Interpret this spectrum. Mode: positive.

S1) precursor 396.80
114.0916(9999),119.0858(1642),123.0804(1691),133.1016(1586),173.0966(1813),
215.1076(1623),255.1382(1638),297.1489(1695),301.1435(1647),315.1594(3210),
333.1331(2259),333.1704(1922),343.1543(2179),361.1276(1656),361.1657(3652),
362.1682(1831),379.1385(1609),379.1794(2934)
Low-mass fragments fit 133.1016 C10H13+, 123.0804 C8H11O+, 119.0858 C9H11+, 114.0916 C6H12NO+. Retention time: 325 s.

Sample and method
Source given for the study: environmental samples
Acquired on: Q Exactive
Study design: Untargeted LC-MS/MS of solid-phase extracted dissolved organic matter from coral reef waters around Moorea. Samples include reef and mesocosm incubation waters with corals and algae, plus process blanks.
Extract: solid-phase extraction (PPL)
Setting: coral reef, Moorea
Material: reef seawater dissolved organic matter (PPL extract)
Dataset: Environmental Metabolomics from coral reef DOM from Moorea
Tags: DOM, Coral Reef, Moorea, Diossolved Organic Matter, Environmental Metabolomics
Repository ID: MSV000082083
